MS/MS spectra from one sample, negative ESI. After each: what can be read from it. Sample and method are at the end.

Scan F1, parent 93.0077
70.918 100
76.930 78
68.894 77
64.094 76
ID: Reads as inorganic or metal-containing ion. (p = 0.65). RT 318 s. Collision energy 35.

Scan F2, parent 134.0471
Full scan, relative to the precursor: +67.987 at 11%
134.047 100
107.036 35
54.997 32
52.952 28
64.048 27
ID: Ion formula probably C5H4N5-. RT 318 s. Collision energy 35.

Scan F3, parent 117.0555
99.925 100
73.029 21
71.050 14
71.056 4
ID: Ion formula C5H9O3-; adduct and structure open. Much of the strong signal is not assigned to this ion. The spectrum may be mixed. RT 319 s. Collision energy 35.

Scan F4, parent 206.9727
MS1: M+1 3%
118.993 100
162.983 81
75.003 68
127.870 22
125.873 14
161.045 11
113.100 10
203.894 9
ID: Reads as inorganic or metal-containing ion. This scan alone may not settle the call. (p = 0.78). RT 319 s. Collision energy 35.

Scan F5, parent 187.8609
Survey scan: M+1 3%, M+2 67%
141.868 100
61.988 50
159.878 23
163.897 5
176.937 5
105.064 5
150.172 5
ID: Reads as inorganic or metal-containing ion. This scan alone may not settle the call. (p = 0.78). RT 319 s. Collision energy 35.

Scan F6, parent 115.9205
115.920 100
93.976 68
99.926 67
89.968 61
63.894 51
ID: Reads as inorganic or metal-containing ion. (p = 0.65). RT 320 s. Collision energy 35.

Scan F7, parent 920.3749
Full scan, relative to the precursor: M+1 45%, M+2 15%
920.376 100 C37H58N7O20- (precursor)
128.035 36 C5H6NO3-
617.214 30 C21H37N4O17-
660.276 27 C32H42N3O12-
767.277 25
72.901 22
213.837 22
607.856 22
371.156 21
233.817 21
107.929 20
253.162 20 C7H21N6O4-
399.114 20
ID: Tentatively (NAG)(anNAM)-AemA, CC(=O)NC1C(OC2C3COC(O3)C(NC(C)=O)C2OC(C)C(=O)NC(C)C(=O)NC(CCC(=O)NC(CCCC(N)C(=O)O)C(=O)NC(C)C(=O)O)C(=O)O)OC(CO)C(O)C1O or a related isomer (C37H59N7O20, [M-H]-). This scan alone may not settle the call. (p = 0.66). RT 320 s. Collision energy 35.
Structure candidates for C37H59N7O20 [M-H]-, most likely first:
- (NAG)(anNAM)-AemA, CC(=O)NC1C(OC2C3COC(O3)C(NC(C)=O)C2OC(C)C(=O)NC(C)C(=O)NC(CCC(=O)NC(CCCC(N)C(=O)O)C(=O)NC(C)C(=O)O)C(=O)O)OC(CO)C(O)C1O: 66%
- none of these: 34%

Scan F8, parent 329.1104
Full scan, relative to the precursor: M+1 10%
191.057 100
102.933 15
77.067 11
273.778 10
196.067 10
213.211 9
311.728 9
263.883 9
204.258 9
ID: Formula candidates: C12H17N4O7-, score 0.51. If right, neutral C12H18N4O7, [M-H]-. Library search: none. RT 321 s. Collision energy 35.

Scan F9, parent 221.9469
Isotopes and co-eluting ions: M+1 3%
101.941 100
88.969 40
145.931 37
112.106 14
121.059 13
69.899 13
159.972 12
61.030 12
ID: Probably not a sample metabolite as such: iron adduct ion, FeC4H6O7-. (p = 0.66). RT 321 s. Collision energy 35.

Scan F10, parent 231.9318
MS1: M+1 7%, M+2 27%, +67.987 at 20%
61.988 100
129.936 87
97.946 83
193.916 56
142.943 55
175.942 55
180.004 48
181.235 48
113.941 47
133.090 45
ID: Reads as inorganic or metal-containing ion. (p = 0.80). RT 321 s. Collision energy 35.

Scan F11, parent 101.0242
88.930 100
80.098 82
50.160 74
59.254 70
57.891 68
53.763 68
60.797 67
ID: Ion formula probably C4H5O3-. Possibly formed in the source. Much of the strong signal is not assigned to this ion. RT 321 s. Collision energy 35.

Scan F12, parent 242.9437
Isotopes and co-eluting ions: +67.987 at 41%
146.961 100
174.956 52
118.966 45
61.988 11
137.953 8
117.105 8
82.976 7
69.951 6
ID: Reads as inorganic or metal-containing ion. This scan alone may not settle the call. (p = 0.78). RT 323 s. Collision energy 35.

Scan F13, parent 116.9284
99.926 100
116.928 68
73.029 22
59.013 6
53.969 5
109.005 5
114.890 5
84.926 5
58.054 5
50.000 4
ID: Reads as inorganic or metal-containing ion. This scan alone may not settle the call. (p = 0.78). RT 324 s. Collision energy 35.

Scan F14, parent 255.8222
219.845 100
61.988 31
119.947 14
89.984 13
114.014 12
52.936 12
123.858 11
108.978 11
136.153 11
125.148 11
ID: Reads as inorganic or metal-containing ion. This scan alone may not settle the call. (p = 0.78). RT 325 s. Collision energy 35.

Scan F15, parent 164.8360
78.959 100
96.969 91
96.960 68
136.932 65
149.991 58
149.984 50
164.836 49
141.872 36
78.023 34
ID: Reads as inorganic or metal-containing ion. (p = 0.80) The spectrum may be mixed. RT 325 s. Collision energy 35.

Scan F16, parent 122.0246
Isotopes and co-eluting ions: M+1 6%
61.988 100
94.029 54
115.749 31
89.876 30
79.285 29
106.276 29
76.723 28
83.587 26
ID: Ion formula probably C6H4NO2-. This scan alone may not settle the call. Much of the strong signal is not assigned to this ion. RT 326 s. Collision energy 35.

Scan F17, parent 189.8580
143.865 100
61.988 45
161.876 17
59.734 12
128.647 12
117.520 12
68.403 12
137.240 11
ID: Reads as inorganic or metal-containing ion. This scan alone may not settle the call. (p = 0.78). RT 326 s. Collision energy 35.

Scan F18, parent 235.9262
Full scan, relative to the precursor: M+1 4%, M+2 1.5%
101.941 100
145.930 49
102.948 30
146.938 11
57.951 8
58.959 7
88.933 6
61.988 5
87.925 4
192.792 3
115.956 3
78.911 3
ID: Reads as inorganic or metal-containing ion. (p = 0.80). RT 327 s. Collision energy 35.

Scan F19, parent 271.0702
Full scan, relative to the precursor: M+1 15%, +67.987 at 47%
203.082 100 C11H11N2O2- (loss of CHNaO2)
116.050 39 C8H6N- (loss of C4H6NNaO4)
61.988 26
260.783 26
142.066 26 C10H8N- (loss of C2H4NNaO4)
225.246 24
ID: Ion formula probably C12H12N2NaO4-. Another ion of the same compound would help confirm this. (p = 0.82). RT 328 s. Collision energy 35.

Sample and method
Organism or sample type: Vibrio cholerae
Mass spectrometer: Thermo Fusion Orbitrap
Genotype: wild type
Material: bacterial cells
Method: rp neg
Strain: N16961 background
Run details: sample source: Bacterial origin
Data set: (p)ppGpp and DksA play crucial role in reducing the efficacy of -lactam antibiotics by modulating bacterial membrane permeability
